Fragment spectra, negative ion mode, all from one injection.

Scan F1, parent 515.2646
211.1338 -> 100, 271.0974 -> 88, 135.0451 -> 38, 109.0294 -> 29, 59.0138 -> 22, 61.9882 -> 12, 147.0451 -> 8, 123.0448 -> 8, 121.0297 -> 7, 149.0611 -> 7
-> Tentative composition C29H39O8-. (p = 0.83). CE 27.5.
Peak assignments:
59.0138 C2H3O2-
109.0294 C6H5O2-
121.0297 C7H5O2-
123.0448 C7H7O2-
135.0451 C8H7O2-
147.0451 C9H7O2-
149.0611 C9H9O2-
211.1338 C12H19O3-
271.0974 C16H15O4-

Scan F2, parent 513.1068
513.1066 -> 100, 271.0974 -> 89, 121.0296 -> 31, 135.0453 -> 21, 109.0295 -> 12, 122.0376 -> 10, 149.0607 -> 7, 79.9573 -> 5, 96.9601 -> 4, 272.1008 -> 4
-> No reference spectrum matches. Ranked ion formulas (unconfirmed): C22H25O12S-, score 0.64. If right, neutral C22H26O12S, [M-H]-. If C22H25O12S-: assigned ions: 271.0974 C16H15O4-, 149.0607 C9H9O2-, 135.0453 C8H7O2-, 121.0296 C7H5O2-, 109.0295 C6H5O2-, 96.9601 HO4S-. CE 27.5.

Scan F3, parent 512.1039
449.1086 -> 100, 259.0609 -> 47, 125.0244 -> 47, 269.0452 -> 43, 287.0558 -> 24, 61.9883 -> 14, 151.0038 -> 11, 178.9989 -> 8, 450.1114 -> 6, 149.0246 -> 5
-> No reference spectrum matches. No formula scored well. Low-mass fragments fit 125.0244 C6H5O3-. CE 27.5.

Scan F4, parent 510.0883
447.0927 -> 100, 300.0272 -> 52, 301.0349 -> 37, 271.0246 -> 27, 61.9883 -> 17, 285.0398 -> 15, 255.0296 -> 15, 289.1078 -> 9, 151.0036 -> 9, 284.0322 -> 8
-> Tentative composition C21H20NO14-. (p = 0.58). CE 27.5.
Peak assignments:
289.1078 C16H17O5-
300.0272 C15H8O7-•
301.0349 C15H9O7-

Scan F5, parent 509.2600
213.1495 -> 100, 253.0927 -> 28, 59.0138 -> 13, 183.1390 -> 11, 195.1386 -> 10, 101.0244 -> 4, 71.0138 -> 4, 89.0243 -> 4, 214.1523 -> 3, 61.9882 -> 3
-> Ion C23H41O12-, likely [M+HCOO]- of C22H40O10; structure open. (p = 0.83). CE 27.5.
Peak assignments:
59.0138 C2H3O2-
101.0244 C4H5O3-
183.1390 C11H19O2-
195.1386 C12H19O2-
213.1495 C12H21O3-
253.0927 C9H17O8-

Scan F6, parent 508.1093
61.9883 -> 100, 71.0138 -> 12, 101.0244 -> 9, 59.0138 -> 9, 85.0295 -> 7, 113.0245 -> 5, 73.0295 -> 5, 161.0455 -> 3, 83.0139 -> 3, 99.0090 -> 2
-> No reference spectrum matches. Ranked ion formulas (unconfirmed): C22H22NO13-, score 0.90. If C22H22NO13-: fragment formulas: 113.0245 C5H5O3-, 101.0244 C4H5O3-, 85.0295 C4H5O2-, 73.0295 C3H5O2-, 71.0138 C3H3O2-, 59.0138 C2H3O2-. CE 27.5.

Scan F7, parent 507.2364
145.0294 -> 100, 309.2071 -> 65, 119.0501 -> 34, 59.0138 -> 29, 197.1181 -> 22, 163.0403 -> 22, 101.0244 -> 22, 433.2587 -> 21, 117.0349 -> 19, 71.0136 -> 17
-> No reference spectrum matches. No formula scored well. Low-mass fragments fit 119.0501 C8H7O-, 101.0244 C4H5O3-, 71.0136 C3H3O2-, 59.0138 C2H3O2-. CE 27.5.

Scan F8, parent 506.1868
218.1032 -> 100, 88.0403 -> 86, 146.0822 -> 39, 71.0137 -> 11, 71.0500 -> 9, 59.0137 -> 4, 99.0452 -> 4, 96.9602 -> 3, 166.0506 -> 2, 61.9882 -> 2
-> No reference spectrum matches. Ranked ion formulas (unconfirmed): C21H32NO13-, score 0.49. Low-mass fragments fit 146.0822 C6H12NO3-, 88.0403 C3H6NO2-, 71.0500 C4H7O-, 71.0137 C3H3O2-. CE 27.5.

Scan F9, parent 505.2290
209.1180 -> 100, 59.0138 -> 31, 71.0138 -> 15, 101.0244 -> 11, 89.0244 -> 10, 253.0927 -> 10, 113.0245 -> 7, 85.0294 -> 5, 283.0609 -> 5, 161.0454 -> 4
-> Tentative composition C23H37O12-. (p = 0.64). CE 27.5.
Peak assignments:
59.0138 C2H3O2-
71.0138 C3H3O2-
85.0294 C4H5O2-
89.0244 C3H5O3-
101.0244 C4H5O3-
113.0245 C5H5O3-
161.0454 C6H9O5-
209.1180 C12H17O3-
253.0927 C9H17O8-

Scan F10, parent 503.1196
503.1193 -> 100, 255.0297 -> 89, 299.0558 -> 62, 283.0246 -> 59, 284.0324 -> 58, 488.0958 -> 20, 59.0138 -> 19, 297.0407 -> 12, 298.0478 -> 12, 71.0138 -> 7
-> Tentatively Rhamnocitrin 3-(6''-acetylglucoside), COc1cc(O)c2c(=O)c(OC3OC(COC(C)=O)C(O)C(O)C3O)c(-c3ccc(O)cc3)oc2c1 or a related isomer (C24H24O12, [M-H]-). (p = 0.52). CE 27.5.
Peak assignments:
59.0138 C2H3O2-
71.0138 C3H3O2-
284.0324 C15H8O6-•
297.0407 C16H9O6-
298.0478 C16H10O6-•
299.0558 C16H11O6-
488.0958 C23H20O12-•
503.1193 precursor
Ranked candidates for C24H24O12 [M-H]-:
5% Rhamnocitrin 3-(6''-acetylglucoside), COc1cc(O)c2c(=O)c(OC3OC(COC(C)=O)C(O)C(O)C3O)c(-c3ccc(O)cc3)oc2c1
5% COc1ccc(-c2oc3cc(O)cc(O)c3c(=O)c2OC2OC(COC(C)=O)C(O)C(O)C2O)cc1 (in silico)
4% COc1ccc(-c2oc3cc(OC4OC(COC(C)=O)C(O)C(O)C4O)cc(O)c3c(=O)c2O)cc1
86% something else

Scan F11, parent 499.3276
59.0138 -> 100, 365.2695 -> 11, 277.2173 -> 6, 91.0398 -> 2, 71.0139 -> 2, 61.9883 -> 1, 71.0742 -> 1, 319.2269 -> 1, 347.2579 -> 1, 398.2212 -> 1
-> Tentative composition C27H47O8-. (p = 0.66). CE 27.5.
Peak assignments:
59.0138 C2H3O2-
277.2173 C18H29O2-
365.2695 C22H37O4-

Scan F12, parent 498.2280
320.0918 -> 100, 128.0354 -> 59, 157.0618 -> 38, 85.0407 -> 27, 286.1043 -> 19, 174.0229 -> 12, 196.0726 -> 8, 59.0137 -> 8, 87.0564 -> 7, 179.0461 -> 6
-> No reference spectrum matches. Ranked ion formulas (unconfirmed): C23H36N3O7S-, score 0.52. If right, neutral C23H37N3O7S, [M-H]-. If C23H36N3O7S-: fragments: 320.0918 C11H18N3O6S-, 286.1043 C11H16N3O6-, 196.0726 C8H10N3O3-, 179.0461 C8H7N2O3-, 174.0229 C6H8NO3S-, 157.0618 C6H9N2O3-, 128.0354 C5H6NO3-, 87.0564 C3H7N2O-, 85.0407 C3H5N2O-, 59.0137 C2H3O2-. CE 27.5.

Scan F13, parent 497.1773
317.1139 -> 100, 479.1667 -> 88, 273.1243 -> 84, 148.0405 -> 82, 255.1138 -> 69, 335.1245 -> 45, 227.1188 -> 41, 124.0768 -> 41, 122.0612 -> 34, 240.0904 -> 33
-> Tentative composition C22H29N2O11-. (p = 0.81). CE 27.5.
Peak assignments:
122.0612 C7H8NO-
124.0768 C7H10NO-
148.0405 C8H6NO2-
227.1188 C14H15N2O-
240.0904 C14H12N2O2-•
255.1138 C15H15N2O2-
273.1243 C15H17N2O3-
317.1139 C16H17N2O5-
335.1245 C16H19N2O6-
479.1667 C22H27N2O10- (loss of H2O)

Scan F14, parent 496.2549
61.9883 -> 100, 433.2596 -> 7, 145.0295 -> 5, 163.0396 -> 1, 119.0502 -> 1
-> Tentative composition C25H38NO9-. (p = 0.56). CE 27.5.
Peak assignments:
145.0295 C9H5O2-

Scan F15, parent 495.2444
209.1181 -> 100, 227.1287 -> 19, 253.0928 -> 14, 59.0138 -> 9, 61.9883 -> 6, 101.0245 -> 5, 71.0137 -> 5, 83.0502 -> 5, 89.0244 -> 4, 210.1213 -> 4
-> Tentative composition C22H39O12-. (p = 0.66). CE 27.5.
Peak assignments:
59.0138 C2H3O2-
71.0137 C3H3O2-
83.0502 C5H7O-
89.0244 C3H5O3-
101.0245 C4H5O3-
209.1181 C12H17O3-
227.1287 C12H19O4-
253.0928 C9H17O8-

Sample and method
Source given for the study: Robinia pseudoacacia
Instrument: Q Exactive
Data set: Reference metabolome of Robinia pseudoacacia, several tissues, redundant spectra removed
